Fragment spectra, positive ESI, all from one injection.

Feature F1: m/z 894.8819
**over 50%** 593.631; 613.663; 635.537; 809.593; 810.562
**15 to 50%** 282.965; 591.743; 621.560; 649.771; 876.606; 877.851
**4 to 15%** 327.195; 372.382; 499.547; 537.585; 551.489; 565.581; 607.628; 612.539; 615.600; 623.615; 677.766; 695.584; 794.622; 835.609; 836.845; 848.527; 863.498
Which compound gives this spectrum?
Best ion formula, uncertain: C57H116NO5+. A better scan would help confirm this. Observed at 76.8 min.

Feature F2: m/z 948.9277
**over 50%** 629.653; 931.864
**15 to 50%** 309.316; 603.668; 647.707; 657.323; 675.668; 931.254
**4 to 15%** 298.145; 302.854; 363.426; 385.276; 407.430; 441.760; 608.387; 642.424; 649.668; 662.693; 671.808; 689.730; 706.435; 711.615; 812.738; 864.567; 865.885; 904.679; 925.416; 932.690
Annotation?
Best ion formula, uncertain: C61H122NO5+. Observed at 76.8 min.

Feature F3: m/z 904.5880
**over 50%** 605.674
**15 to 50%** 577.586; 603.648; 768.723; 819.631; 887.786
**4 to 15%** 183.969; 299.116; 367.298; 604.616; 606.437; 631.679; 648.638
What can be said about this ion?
Best ion formula, uncertain: C47H87NO13P+. A better scan would help confirm this. Some main peaks are unassigned, so the spectrum may be mixed. Observed at 76.9 min.

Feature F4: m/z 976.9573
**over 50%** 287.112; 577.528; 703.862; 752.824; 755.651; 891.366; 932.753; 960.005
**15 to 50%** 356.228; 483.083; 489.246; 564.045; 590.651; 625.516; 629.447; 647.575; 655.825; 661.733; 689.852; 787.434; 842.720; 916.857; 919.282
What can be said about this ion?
Best ion formula, uncertain: C63H126NO5+. A better scan would help confirm this. Observed at 76.9 min.

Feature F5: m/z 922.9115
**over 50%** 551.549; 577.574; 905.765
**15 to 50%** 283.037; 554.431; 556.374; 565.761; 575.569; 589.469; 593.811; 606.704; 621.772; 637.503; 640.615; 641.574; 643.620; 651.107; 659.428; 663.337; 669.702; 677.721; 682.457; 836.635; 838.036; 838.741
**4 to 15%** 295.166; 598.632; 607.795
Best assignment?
Best ion formula, uncertain: C59H120NO5+. A better scan would help confirm this. Observed at 77.0 min.

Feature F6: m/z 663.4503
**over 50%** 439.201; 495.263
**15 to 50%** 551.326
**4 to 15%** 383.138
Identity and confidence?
[M+H]+ of C42H63O4P; probably Tris(2,4-di-tert-butylphenyl)phosphate, CC(C)(C)c1ccc(OP(=O)(Oc2ccc(C(C)(C)C)cc2C(C)(C)C)Oc2ccc(C(C)(C)C)cc2C(C)(C)C)c(C(C)(C)C)c1 or a near isomer. Likely class: Organic phosphoric acids and derivatives. Confidence 0.83. Observed at 77.1 min.
Structure candidates for C42H63O4P [M+H]+, most likely first: Tris(2,4-di-tert-butylphenyl)phosphate, CC(C)(C)c1ccc(OP(=O)(Oc2ccc(C(C)(C)C)cc2C(C)(C)C)Oc2ccc(C(C)(C)C)cc2C(C)(C)C)c(C(C)(C)C)c1: 0.43; tris(3,5-ditert-butylphenyl) phosphate, CC(C)(C)c1cc(OP(=O)(Oc2cc(C(C)(C)C)cc(C(C)(C)C)c2)Oc2cc(C(C)(C)C)cc(C(C)(C)C)c2)cc(C(C)(C)C)c1: 0.03; other: 0.54

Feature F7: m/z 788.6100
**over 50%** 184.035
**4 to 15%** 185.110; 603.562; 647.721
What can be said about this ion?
Best ion formula, uncertain: C44H87NO8P+. A better scan would help confirm this. Confidence 0.65. Observed at 77.3 min.

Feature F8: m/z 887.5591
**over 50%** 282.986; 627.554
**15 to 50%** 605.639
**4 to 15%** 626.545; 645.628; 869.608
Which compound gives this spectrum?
Best ion formula, uncertain: C52H80NaO10+. Observed at 77.4 min.

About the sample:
Species: Homo sapiens
Mass spectrometer: LTQ Orbitrap Velos
Preparation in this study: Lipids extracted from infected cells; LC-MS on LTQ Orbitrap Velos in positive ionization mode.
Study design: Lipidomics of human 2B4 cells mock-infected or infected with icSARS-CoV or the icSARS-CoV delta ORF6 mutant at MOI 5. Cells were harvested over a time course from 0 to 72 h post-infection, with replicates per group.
Treatment: icSARS-CoV delta ORF6 mutant infection
Strain: 2B4
Time: 72 h post-infection
Material: cells
Dose: MOI 5
Method: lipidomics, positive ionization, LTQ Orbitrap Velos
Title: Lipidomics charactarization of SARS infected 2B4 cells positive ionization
Tags: proteomics
MassIVE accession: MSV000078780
